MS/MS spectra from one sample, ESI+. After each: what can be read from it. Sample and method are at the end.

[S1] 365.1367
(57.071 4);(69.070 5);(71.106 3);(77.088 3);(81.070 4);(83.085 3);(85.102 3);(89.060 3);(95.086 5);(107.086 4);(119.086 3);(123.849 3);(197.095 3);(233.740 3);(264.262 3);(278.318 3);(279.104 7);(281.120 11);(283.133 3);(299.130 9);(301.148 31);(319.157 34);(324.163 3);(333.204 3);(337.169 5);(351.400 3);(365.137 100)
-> By mass alone: 119.086 C9H11+, 107.086 C8H11+, 95.086 C7H11+, 89.060 C4H9O2+, 85.102 C6H13+, 83.085 C6H11+, 81.070 C6H9+, 69.070 C5H9+, 57.071 C4H9+. Eluted at 370 s.

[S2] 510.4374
(57.070 45) [C4H9+];(62.885 3);(69.070 8) [C5H9+];(71.031 3);(71.086 57) [C5H11+];(73.029 24) [C3H5O2+];(73.065 4);(83.086 6) [C6H11+];(84.094 4);(85.102 48) [C6H13+];(87.044 5) [C4H7O2+];(89.060 100);(97.102 4);(103.039 8) [C4H7O3+];(104.980 4);(113.965 4);(133.086 50);(177.112 20);(201.771 4);(210.760 4);(283.176 21) [C12H27O7+];(295.329 4);(465.381 6);(485.393 4);(493.412 11) [C27H57O7+]
-> [M+NH4]+ of C27H56O7; a weak lead is CCCCCCCCCCCCCCCOCCOCCOCCOCCOCCOCCO or something close to it. Likely class: Organooxygen compounds. (p = 0.52). Eluted at 372 s.
Possible structures for C27H56O7 [M+NH4]+ (probability): CCCCCCCCCCCCCCCOCCOCCOCCOCCOCCOCCO, p=0.36; CCCCCCCCCCCCOCCOCCOCCOCCOCCOCCOC(C)C, p=0.05; other, p=0.59

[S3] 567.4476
(55.055 3);(57.070 23) [C4H9+];(69.070 4);(71.086 33) [C5H11+];(73.065 7) [C4H9O+];(83.086 4) [C6H11+];(84.074 2);(85.101 14) [C6H13+];(87.044 7) [C4H7O2+];(89.060 100) [C4H9O2+];(97.101 6) [C7H13+];(107.070 4);(117.091 4);(133.086 42) [C6H13O3+];(177.112 9) [C8H17O4+];(447.354 3)
-> [M+H]+ of C30H62O9; a weak lead is CCCCCCCCCCCCCCOCCOCCOCCOCCOCCOCCOCCOCCO or something close to it. Likely class: Organooxygen compounds. (p = 0.52). Eluted at 384 s.
Possible structures for C30H62O9 [M+H]+ (probability): CCCCCCCCCCCCCCOCCOCCOCCOCCOCCOCCOCCOCCO, p=0.52; other, p=0.48

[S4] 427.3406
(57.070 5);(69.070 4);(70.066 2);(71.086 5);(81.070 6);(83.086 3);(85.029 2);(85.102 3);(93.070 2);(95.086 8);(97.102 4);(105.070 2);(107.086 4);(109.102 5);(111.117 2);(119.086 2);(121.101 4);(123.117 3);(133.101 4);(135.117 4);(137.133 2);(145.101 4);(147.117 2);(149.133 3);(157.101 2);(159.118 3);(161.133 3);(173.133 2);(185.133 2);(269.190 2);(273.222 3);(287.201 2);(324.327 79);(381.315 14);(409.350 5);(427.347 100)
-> By mass alone: 109.102 C8H13+, 95.086 C7H11+, 81.070 C6H9+, 71.086 C5H11+, 69.070 C5H9+, 57.070 C4H9+. Eluted at 379 s.

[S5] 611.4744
(55.055 3);(57.070 24) [C4H9+];(69.070 3);(71.086 31) [C5H11+];(73.065 5) [C4H9O+];(83.086 3);(85.102 19) [C6H13+];(87.044 8) [C4H7O2+];(89.060 100) [C4H9O2+];(97.102 5) [C7H13+];(99.879 3);(107.070 4) [C4H11O3+];(117.091 6) [C6H13O2+];(133.086 42) [C6H13O3+];(154.123 3);(177.112 12) [C8H17O4+];(463.344 4)
-> [M+H]+ of C32H66O10; a weak lead is CCCCCCCCCCCCCCOCCOCCOCCOCCOCCOCCOCCOCCOCCO or something close to it. (p = 0.56). Eluted at 383 s.
Possible structures for C32H66O10 [M+H]+ (probability): CCCCCCCCCCCCCCOCCOCCOCCOCCOCCOCCOCCOCCOCCO, p=0.56; other, p=0.44

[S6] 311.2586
(55.055 9) [C4H7+];(57.034 8) [C3H5O+];(57.070 78) [C4H9+];(67.055 34) [C5H7+];(69.070 13) [C5H9+];(71.086 70) [C5H11+];(79.054 8) [C6H7+];(81.070 69) [C6H9+];(83.086 14) [C6H11+];(85.102 5) [C6H13+];(93.070 17) [C7H9+];(95.086 45) [C7H11+];(97.101 11) [C7H13+];(107.086 8) [C8H11+];(109.101 33) [C8H13+];(119.086 9) [C9H11+];(121.101 40) [C9H13+];(123.081 9) [C8H11O+];(123.117 31) [C9H15+];(127.112 21) [C8H15O+];(133.101 5) [C10H13+];(135.117 14) [C10H15+];(139.112 11) [C9H15O+];(141.128 85) [C9H17O+];(149.133 5) [C11H17+];(153.128 7) [C10H17O+];(169.123 26) [C10H17O2+];(169.159 22) [C11H21O+];(173.133 6);(183.138 100) [C11H19O2+];(233.227 6) [C17H29+];(243.212 4) [C18H27+];(251.237 19) [C17H31O+];(261.221 13) [C18H29O+];(279.232 57) [C18H31O2+];(311.258 7) [C19H35O3+ precursor]
-> C19H35O3+; most likely C19H34O3 as [M+H]+. No structure assigned. (p = 0.79). Eluted at 381 s.

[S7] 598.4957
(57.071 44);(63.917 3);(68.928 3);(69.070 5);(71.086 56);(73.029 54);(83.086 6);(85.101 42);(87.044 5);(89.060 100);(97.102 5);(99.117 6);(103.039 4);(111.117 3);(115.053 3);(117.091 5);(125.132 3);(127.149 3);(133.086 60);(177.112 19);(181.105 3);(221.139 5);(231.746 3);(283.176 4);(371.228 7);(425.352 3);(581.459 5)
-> By mass alone: 133.086 C6H13O3+, 99.117 C7H15+, 89.060 C4H9O2+, 85.101 C6H13+, 83.086 C6H11+, 73.029 C3H5O2+, 71.086 C5H11+, 57.071 C4H9+. Possible markers: 133.086 (polyethylene glycol unit), 89.060 (polyethylene glycol unit). Eluted at 370 s.

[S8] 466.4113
(57.070 64) [C4H9+];(71.086 57) [C5H11+];(73.029 31) [C3H5O2+];(73.065 3);(83.086 3);(85.028 4);(85.101 57) [C6H13+];(89.060 100);(90.063 4);(99.117 4);(107.071 4) [C4H11O3+];(112.119 4);(113.133 6) [C8H17+];(133.086 76);(177.112 12);(195.123 7) [C8H19O5+];(239.149 40) [C10H23O6+];(298.312 4);(421.354 13) [C23H49O6+];(449.386 18) [C25H53O6+]
-> [M+NH4]+ of C25H52O6; a weak lead is CCCCCCCCCCCCCCCOCCOCCOCCOCCOCCO or something close to it. Likely class: Organooxygen compounds. (p = 0.55). Eluted at 377 s.
Possible structures for C25H52O6 [M+NH4]+ (probability): CCCCCCCCCCCCCCCOCCOCCOCCOCCOCCO, p=0.55; other, p=0.45

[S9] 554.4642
(57.070 58) [C4H9+];(59.050 2);(69.070 6) [C5H9+];(71.086 57) [C5H11+];(73.029 32) [C3H5O2+];(73.065 6) [C4H9O+];(83.086 6) [C6H11+];(85.101 51) [C6H13+];(87.044 7) [C4H7O2+];(89.060 100);(97.101 4) [C7H13+];(99.117 8) [C7H15+];(103.039 9) [C4H7O3+];(107.070 5) [C4H11O3+];(111.117 4) [C8H15+];(113.132 3);(117.055 3);(117.091 3);(133.086 69);(177.113 19);(218.990 2);(221.139 5);(239.150 3);(283.177 4);(327.203 15) [C14H31O8+];(392.003 3);(477.302 3);(530.159 2);(537.440 4)
-> [M+NH4]+ of C29H60O8; a weak lead is CCCCCCCCCCCCCCCOCCOCCOCCOCCOCCOCCOCCO or something close to it. Likely class: Organooxygen compounds. (p = 0.64). Eluted at 372 s.
Possible structures for C29H60O8 [M+NH4]+ (probability): CCCCCCCCCCCCCCCOCCOCCOCCOCCOCCOCCOCCO, p=0.64; other, p=0.36

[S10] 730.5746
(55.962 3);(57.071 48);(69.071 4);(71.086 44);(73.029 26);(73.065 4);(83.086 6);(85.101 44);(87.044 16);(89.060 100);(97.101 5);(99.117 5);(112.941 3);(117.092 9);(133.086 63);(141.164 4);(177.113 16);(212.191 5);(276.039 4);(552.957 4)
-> By mass alone: 133.086 C6H13O3+, 99.117 C7H15+, 89.060 C4H9O2+, 87.044 C4H7O2+, 85.101 C6H13+, 83.086 C6H11+, 73.029 C3H5O2+, 71.086 C5H11+, 57.071 C4H9+. Possible markers: 133.086 (polyethylene glycol unit), 89.060 (polyethylene glycol unit). Eluted at 371 s.

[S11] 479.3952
(57.070 23) [C4H9+];(69.070 3);(71.086 27) [C5H11+];(73.065 5) [C4H9O+];(83.086 4) [C6H11+];(85.101 17) [C6H13+];(87.044 3);(89.060 100);(97.101 4) [C7H13+];(107.071 4) [C4H11O3+];(111.117 3);(123.078 11);(133.086 40);(167.068 7);(177.113 7);(183.100 3);(207.100 2);(221.115 27);(283.177 3);(337.236 7)
-> [M+H]+ of C26H54O7; a weak lead is 3,6,9,12,15,18-Hexaoxadotriacontan-1-ol, CCCCCCCCCCCCCCOCCOCCOCCOCCOCCOCCO or something close to it. (p = 0.65). Eluted at 386 s.
Possible structures for C26H54O7 [M+H]+ (probability): 3,6,9,12,15,18-Hexaoxadotriacontan-1-ol, CCCCCCCCCCCCCCOCCOCCOCCOCCOCCOCCO, p=0.65; other, p=0.35

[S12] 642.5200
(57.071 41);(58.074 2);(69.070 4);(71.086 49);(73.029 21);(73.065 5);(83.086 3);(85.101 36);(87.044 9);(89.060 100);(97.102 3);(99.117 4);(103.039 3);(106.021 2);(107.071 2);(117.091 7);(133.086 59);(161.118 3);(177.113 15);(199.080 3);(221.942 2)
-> By mass alone: 133.086 C6H13O3+, 117.091 C6H13O2+, 89.060 C4H9O2+, 87.044 C4H7O2+, 85.101 C6H13+, 73.029 C3H5O2+, 71.086 C5H11+, 57.071 C4H9+. Possible markers: 133.086 (polyethylene glycol unit), 89.060 (polyethylene glycol unit). Eluted at 373 s.

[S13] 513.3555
(53.954 3);(58.947 3);(89.060 3);(130.972 3);(161.995 3);(259.131 9) [C14H20NaO3+];(397.219 5);(397.272 100) [C24H38NaO3+];(439.283 11) [C26H40NaO4+];(455.316 31);(507.081 4);(513.363 24)
-> Best ion formula, uncertain: C30H50NaO5+. (p = 0.60). Eluted at 384 s.

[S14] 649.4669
(89.060 6);(95.086 4) [C7H11+];(151.072 6) [C7H12NaO2+];(166.097 6);(177.125 9) [C10H18NaO+];(195.099 46) [C9H16NaO3+];(207.099 59) [C10H16NaO3+];(209.115 69) [C10H18NaO3+];(221.115 100) [C11H18NaO3+];(234.123 32);(243.927 5);(251.126 48) [C12H20NaO4+];(277.141 5) [C14H22NaO4+];(281.137 24) [C13H22NaO5+];(293.211 6) [C18H29O3+];(319.226 24) [C18H32NaO3+];(321.241 9) [C18H34NaO3+];(334.212 7);(351.216 40)
-> C36H66NaO8+; most likely C36H66O8 as [M+Na]+. No structure assigned. This scan alone may not settle the call. (p = 0.76). Eluted at 387 s.

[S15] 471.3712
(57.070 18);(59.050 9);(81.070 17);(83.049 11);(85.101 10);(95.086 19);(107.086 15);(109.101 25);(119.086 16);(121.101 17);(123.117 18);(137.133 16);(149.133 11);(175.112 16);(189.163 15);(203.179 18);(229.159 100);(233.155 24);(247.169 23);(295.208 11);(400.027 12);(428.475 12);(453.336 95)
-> By mass alone: 149.133 C11H17+, 137.133 C10H17+, 123.117 C9H15+, 121.101 C9H13+, 119.086 C9H11+, 109.101 C8H13+, 107.086 C8H11+, 95.086 C7H11+, 85.101 C6H13+, 83.049 C5H7O+, 81.070 C6H9+, 57.070 C4H9+. Eluted at 374 s.

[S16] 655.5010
(57.070 29) [C4H9+];(71.086 27) [C5H11+];(73.065 8) [C4H9O+];(85.101 18) [C6H13+];(87.044 11) [C4H7O2+];(89.060 100) [C4H9O2+];(97.101 6) [C7H13+];(113.943 5);(117.080 5);(117.090 5) [C6H13O2+];(133.086 44) [C6H13O3+];(162.850 5);(173.059 5) [C11H9O2+]
-> [M+H]+ of C34H70O11; a weak lead is CCCCCCCCCCCCCCOCCOCCOCCOCCOCCOCCOCCOCCOCCOCCO or something close to it. Likely class: Organooxygen compounds. (p = 0.67). Eluted at 383 s.
Possible structures for C34H70O11 [M+H]+ (probability): CCCCCCCCCCCCCCOCCOCCOCCOCCOCCOCCOCCOCCOCCOCCO, p=0.67; other, p=0.33

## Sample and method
Species: Homo sapiens
Acquired on: Q Exactive
Sample metadata: treatment: bacteriophage therapy with antibiotics; clinical group: Staphylococcus aureus device infection; method: C18 reverse phase, positive ESI, Q Exactive; material: skin swab; time: day 5; extract: ethanol-water (1:1)
Study: Bacteriophage
